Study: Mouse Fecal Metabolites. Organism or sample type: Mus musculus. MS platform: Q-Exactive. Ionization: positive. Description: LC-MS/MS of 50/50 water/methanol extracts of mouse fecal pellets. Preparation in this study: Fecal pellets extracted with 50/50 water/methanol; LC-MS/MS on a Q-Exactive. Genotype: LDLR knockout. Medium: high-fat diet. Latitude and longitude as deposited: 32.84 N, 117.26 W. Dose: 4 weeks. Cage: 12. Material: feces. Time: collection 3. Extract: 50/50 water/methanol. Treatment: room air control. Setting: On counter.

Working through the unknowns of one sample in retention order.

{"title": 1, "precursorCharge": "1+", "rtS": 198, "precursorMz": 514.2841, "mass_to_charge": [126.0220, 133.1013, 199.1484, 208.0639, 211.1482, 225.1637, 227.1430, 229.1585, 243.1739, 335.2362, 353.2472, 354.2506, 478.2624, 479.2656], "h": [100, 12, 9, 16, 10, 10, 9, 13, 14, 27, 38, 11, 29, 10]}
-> [M+H]+ of C26H43NO7S; best candidate, uncertain: 7-oxo-taurodeoxycholate, CC(CCC(=O)NCCS(=O)(=O)O)C1CCC2C3C(=O)CC4CC(O)CCC4(C)C3CC(O)C12C.
Chance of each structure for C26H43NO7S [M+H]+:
7-oxo-taurodeoxycholate, CC(CCC(=O)NCCS(=O)(=O)O)C1CCC2C3C(=O)CC4CC(O)CCC4(C)C3CC(O)C12C 0.50
other 0.50
Fragment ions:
126.0220: C2H8NO3S+
133.1013: C10H13+
199.1484: C15H19+
208.0639: C7H14NO4S+
211.1482: C16H19+
225.1637: C17H21+
227.1430: C16H19O+
229.1585: C16H21O+
243.1739: C17H23O+
335.2362: C24H31O+
353.2472: C24H33O2+
478.2624: C26H40NO5S+ (loss of 2 H2O)

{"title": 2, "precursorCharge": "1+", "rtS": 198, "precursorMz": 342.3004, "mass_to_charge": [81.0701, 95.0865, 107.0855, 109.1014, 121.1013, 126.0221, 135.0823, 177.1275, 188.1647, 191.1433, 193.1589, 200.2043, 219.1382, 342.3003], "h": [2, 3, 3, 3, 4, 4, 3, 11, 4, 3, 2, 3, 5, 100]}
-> Tentative composition C20H40NO3+.
Fragment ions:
81.0701: C6H9+
95.0865: C7H11+
107.0855: C8H11+
109.1014: C8H13+
121.1013: C9H13+
177.1275: C12H17O+
188.1647: C10H22NO2+
342.3003: precursor

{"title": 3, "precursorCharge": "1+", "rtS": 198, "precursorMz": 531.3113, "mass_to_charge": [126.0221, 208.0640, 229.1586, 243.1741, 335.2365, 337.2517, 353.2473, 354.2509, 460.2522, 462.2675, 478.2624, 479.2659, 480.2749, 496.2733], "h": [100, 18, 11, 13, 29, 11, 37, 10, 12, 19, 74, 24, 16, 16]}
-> Tentative composition C26H47N2O7S+. Class: Steroids and steroid derivatives.
Chance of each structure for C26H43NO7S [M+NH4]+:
CC(CCC(=O)NCCS(=O)(=O)O)C1CCC2C3C(=O)C(O)C4CC(O)CCC4(C)C3CCC12C (in silico) 0.14
other 0.86
Fragment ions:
126.0221: C2H8NO3S+
208.0640: C7H14NO4S+
229.1586: C16H21O+
243.1741: C17H23O+
460.2522: C26H38NO4S+ (loss of H9NO3)
478.2624: C26H40NO5S+ (loss of 2 H2O + NH3)
496.2733: C26H42NO6S+ (loss of H2O + NH3)

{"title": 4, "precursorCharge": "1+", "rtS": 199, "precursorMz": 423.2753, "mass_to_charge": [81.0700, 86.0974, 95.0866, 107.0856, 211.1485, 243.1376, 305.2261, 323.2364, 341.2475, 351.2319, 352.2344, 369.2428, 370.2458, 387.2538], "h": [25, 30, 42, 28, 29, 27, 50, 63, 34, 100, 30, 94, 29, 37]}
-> Mass differences fit 2 H2O to 387.2538, 3 H2O to 369.2428. Small ions: 107.0856 C8H11+, 95.0866 C7H11+, 86.0974 C5H12N+, 81.0700 C6H9+. Commonly read as 86.0974 (leucine or isoleucine immonium), though other structures fit. Candidate ion formulas, none certain: C25H35N4O2+ (87% of fragment height). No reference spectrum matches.

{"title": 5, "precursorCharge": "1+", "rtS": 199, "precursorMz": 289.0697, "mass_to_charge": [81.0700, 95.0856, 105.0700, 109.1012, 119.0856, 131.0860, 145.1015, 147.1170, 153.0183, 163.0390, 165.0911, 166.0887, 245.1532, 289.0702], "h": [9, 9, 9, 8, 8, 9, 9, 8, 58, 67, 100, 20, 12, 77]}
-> C15H13O6+; most likely C15H12O6 as [M+H]+. No structure assigned.

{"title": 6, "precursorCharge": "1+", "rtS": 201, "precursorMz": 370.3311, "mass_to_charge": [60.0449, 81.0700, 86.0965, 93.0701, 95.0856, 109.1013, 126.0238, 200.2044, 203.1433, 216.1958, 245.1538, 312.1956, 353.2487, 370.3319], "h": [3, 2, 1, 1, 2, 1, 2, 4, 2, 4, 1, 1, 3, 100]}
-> Tentative composition C22H44NO3+.
Fragment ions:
60.0449: C2H6NO+
81.0700: C6H9+
86.0965: C5H12N+
93.0701: C7H9+
95.0856: C7H11+
109.1013: C8H13+
203.1433: C14H19O+
216.1958: C12H26NO2+
370.3319: precursor

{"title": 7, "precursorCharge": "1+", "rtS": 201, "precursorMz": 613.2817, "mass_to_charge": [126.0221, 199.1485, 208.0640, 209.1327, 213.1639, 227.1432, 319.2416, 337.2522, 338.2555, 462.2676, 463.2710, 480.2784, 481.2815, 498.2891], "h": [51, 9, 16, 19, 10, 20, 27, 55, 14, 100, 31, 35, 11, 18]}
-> Tentatively 3-Sulfocholyltaurine, CC(CCC(=O)NCCS(=O)(=O)O)C1CCC2C3C(O)CC4CC(OS(=O)(=O)O)CCC4(C)C3CC(O)C12C or a related isomer (C26H45NO10S2, [M+NH4]+). Class: Steroids and steroid derivatives.
Chance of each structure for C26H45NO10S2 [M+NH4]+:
3-Sulfocholyltaurine, CC(CCC(=O)NCCS(=O)(=O)O)C1CCC2C3C(O)CC4CC(OS(=O)(=O)O)CCC4(C)C3CC(O)C12C 0.28
CC(CCC(=O)NCCS(=O)(=O)O)C1CCC2C3C(OS(=O)(=O)O)CC4CC(O)CCC4(C)C3CC(O)C12C 0.14
CC(CCC(=O)NCCS(=O)(=O)O)C1CCC2C3C(O)CC4CC(O)CCC4(C)C3CC(OS(=O)(=O)O)C12C (in silico) 0.03
other 0.55
Fragment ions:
126.0221: C2H8NO3S+
199.1485: C15H19+
208.0640: C7H14NO4S+
213.1639: C16H21+
227.1432: C16H19O+
498.2891: C23H48NO6S2+

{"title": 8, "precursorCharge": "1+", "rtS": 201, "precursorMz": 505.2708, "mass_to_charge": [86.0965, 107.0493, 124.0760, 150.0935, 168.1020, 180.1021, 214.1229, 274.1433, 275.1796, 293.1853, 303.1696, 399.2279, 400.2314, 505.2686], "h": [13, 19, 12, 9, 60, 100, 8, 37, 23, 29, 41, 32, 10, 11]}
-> C30H37N2O5+; most likely C30H36N2O5 as [M+H]+. No structure assigned. A better scan would help confirm this.
Fragment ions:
86.0965: C5H12N+
107.0493: C7H7O+
124.0760: C7H10NO+
168.1020: C9H14NO2+
180.1021: C10H14NO2+
214.1229: C14H16NO+
274.1433: C16H20NO3+
275.1796: C21H23+
293.1853: C16H25N2O3+
303.1696: C17H23N2O3+
399.2279: C23H31N2O4+
505.2686: precursor

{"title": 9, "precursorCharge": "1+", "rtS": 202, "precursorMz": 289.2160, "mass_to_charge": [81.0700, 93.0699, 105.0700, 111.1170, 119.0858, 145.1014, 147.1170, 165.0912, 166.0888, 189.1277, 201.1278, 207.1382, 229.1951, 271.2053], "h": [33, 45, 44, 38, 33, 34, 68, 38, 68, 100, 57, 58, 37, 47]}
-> Mass differences fit H2O to 271.2053, C2H4O2 to 229.1951. Small ions: 147.1170 C11H15+, 145.1014 C11H13+, 119.0858 C9H11+, 111.1170 C8H15+, 105.0700 C8H9+, 93.0699 C7H9+, 81.0700 C6H9+. Formula: undetermined. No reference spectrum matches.

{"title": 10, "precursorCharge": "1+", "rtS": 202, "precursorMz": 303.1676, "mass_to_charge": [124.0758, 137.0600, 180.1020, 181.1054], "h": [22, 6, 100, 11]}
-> Tentative composition C17H23N2O3+.
Fragment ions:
124.0758: C7H10NO+
137.0600: C8H9O2+
180.1020: C10H14NO2+

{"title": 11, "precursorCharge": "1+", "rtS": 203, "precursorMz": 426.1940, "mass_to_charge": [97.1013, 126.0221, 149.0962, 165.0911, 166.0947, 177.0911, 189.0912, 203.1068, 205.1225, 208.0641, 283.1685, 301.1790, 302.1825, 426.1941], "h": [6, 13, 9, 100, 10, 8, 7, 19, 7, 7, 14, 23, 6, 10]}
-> C21H32NO6S+; most likely C21H31NO6S as [M+H]+. No structure assigned.
Fragment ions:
97.1013: C7H13+
126.0221: C2H8NO3S+
149.0962: C10H13O+
165.0911: C10H13O2+
177.0911: C11H13O2+
189.0912: C12H13O2+
203.1068: C13H15O2+
205.1225: C13H17O2+
208.0641: C7H14NO4S+
283.1685: C19H23O2+
301.1790: C19H25O3+
426.1941: precursor

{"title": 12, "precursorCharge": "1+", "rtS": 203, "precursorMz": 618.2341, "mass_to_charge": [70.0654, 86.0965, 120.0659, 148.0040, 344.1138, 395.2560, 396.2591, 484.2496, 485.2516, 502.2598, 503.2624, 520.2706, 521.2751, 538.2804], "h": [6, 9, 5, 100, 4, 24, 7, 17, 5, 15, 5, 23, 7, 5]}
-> Tentatively 3-Sulfocholyltaurine, CC(CCC(=O)NCCS(=O)(=O)O)C1CCC2C3C(O)CC4CC(OS(=O)(=O)O)CCC4(C)C3CC(O)C12C or a related isomer (C26H45NO10S2, [M+Na]+). Class: Steroids and steroid derivatives.
Chance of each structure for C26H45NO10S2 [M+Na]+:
3-Sulfocholyltaurine, CC(CCC(=O)NCCS(=O)(=O)O)C1CCC2C3C(O)CC4CC(OS(=O)(=O)O)CCC4(C)C3CC(O)C12C 0.14
CC(CCC(=O)NCCS(=O)(=O)O)C1CCC2C3C(OS(=O)(=O)O)CC4CC(O)CCC4(C)C3CC(O)C12C 0.09
CC(CCC(=O)NCCS(=O)(=O)O)C1CCC2C3C(OS(=O)(=O)O)C(O)C4CC(O)CCC4(C)C3CCC12C 0.07
other 0.70
Fragment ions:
70.0654: C4H8N+
86.0965: C5H12N+
120.0659: C4H10NO3+
344.1138: C13H23NNaO6S+
520.2706: C26H43NNaO6S+ (loss of H2O4S)
538.2804: C26H45NNaO7S+ (loss of SO3)

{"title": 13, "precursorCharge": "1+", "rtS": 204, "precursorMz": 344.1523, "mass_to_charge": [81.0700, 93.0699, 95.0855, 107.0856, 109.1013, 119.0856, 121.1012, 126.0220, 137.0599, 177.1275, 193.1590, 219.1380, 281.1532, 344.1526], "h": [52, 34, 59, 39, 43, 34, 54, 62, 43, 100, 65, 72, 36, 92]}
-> Tentative composition C16H26NO5S+. A better scan would help confirm this.
Fragment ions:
81.0700: C6H9+
93.0699: C7H9+
95.0855: C7H11+
107.0856: C8H11+
109.1013: C8H13+
119.0856: C9H11+
121.1012: C9H13+
126.0220: C2H8NO3S+
137.0599: C8H9O2+
177.1275: C12H17O+
193.1590: C13H21O+
219.1380: C14H19O2+
344.1526: precursor

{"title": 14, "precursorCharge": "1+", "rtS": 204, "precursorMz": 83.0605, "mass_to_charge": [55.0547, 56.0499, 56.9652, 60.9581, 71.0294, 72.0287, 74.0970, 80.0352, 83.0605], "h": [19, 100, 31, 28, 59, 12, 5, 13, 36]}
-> The ion is C4H7N2+. A better scan would help confirm this.

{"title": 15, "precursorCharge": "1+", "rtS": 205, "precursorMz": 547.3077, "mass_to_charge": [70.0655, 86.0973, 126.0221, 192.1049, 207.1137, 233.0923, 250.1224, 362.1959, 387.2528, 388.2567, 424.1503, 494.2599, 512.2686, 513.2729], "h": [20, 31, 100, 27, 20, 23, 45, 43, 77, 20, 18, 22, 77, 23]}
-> Tentative composition C26H47N2O8S+. Another ion of the same compound would help confirm this.
Fragment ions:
70.0655: C4H8N+
86.0973: C5H12N+
126.0221: C2H8NO3S+
192.1049: C8H18NO2S+
207.1137: C11H15N2O2+
233.0923: C12H13N2O3+
250.1224: C17H16NO+
387.2528: C24H35O4+
494.2599: C26H40NO6S+ (loss of 2 H2O + NH3)
512.2686: C26H42NO7S+ (loss of H2O + NH3)
